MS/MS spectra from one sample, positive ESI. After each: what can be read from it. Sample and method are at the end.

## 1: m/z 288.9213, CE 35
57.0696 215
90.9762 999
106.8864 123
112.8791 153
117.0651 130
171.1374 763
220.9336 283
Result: No annotation. RT 11.6 min.

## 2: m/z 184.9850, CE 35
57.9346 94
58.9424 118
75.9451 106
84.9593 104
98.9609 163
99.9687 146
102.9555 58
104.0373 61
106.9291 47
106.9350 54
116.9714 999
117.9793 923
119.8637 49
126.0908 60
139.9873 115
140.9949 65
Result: Reads as inorganic or metal-containing ion. (p = 0.80). RT 11.6 min.

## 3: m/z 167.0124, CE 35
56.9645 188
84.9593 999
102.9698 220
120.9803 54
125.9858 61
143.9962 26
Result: Reads as inorganic or metal-containing ion. (p = 0.80). RT 11.6 min.

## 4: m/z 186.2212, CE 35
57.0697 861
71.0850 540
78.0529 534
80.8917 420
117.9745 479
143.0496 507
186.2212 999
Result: Ion formula C12H28N+; adduct and structure open. RT 11.6 min.

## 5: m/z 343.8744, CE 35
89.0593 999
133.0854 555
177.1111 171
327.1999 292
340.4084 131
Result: No confident match or formula. The spectrum may be mixed. RT 11.6 min.

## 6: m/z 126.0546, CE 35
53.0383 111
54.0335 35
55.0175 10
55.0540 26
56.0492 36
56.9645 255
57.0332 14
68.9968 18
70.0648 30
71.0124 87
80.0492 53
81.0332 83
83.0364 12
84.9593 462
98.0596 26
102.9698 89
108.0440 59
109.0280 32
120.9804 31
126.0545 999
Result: Likely formula C6H7NO2 ([M+H]+, ion C6H8NO2+). RT 11.6 min.

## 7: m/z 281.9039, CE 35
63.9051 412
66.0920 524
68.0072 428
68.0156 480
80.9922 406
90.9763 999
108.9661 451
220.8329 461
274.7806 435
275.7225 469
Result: Reads as inorganic or metal-containing ion. (p = 0.65). RT 11.6 min.

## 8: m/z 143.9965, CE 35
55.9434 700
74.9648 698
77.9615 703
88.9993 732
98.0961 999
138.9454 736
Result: Reads as inorganic or metal-containing ion. (p = 0.65). RT 11.6 min.

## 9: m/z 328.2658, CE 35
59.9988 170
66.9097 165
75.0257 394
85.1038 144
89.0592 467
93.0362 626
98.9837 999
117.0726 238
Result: Tentative composition C19H38NOS+. This ion alone may not settle the call. Much of the strong signal is not assigned to this ion. The spectrum may be mixed. RT 11.6 min.

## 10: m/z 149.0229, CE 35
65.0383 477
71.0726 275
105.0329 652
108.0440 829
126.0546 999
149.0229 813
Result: Ion formula C8H5O3+; adduct and structure open. This scan alone may not settle the call. The spectrum may be mixed. RT 11.6 min.

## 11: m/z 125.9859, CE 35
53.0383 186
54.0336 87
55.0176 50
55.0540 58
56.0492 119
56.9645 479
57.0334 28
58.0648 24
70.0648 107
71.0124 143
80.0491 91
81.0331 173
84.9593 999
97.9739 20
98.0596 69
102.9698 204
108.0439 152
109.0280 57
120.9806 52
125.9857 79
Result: Likely calcium adduct ion: CaC3H4NO2+. (p = 0.65) The spectrum may be mixed. RT 11.6 min.

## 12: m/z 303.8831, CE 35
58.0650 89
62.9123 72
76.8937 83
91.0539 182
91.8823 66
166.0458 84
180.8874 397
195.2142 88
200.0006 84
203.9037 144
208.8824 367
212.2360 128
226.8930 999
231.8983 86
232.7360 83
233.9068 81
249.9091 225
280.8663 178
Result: Reads as inorganic or metal-containing ion. (p = 0.80). RT 11.6 min.

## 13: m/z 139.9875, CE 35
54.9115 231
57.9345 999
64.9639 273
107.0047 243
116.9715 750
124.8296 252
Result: Reads as inorganic or metal-containing ion. (p = 0.65). RT 11.6 min.

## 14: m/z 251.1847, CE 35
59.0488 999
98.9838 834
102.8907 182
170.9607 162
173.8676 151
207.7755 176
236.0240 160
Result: Ion formula C12H27O5+; adduct and structure open. This scan alone may not settle the call. Much of the strong signal is not assigned to this ion. RT 11.6 min.

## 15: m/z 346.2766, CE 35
75.0257 680 C3H7S+
77.0880 170
92.9010 183
93.0362 740 C3H9OS+
94.0371 165
98.0412 179
100.9634 178
116.0519 334 C5H10NS+
164.9201 261
246.2941 171
251.8561 166
304.2293 999 C16H34NO2S+ loss of C3H6
331.1990 191
Result: Tentative composition C19H40NO2S+. (p = 0.79). RT 11.6 min.

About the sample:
Organism: Homo sapiens
Acquired on: Obitrap ID-X Tribrid
Study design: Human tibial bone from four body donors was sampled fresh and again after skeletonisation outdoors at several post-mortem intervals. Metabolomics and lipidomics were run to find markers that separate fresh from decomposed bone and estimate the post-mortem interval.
Method: HILIC, positive ESI, metabolomics
Material: tibial bone
Time: 219 days post-mortem
Decomposition stage: Skeletonised
Clinical group: deceased body donor
Study: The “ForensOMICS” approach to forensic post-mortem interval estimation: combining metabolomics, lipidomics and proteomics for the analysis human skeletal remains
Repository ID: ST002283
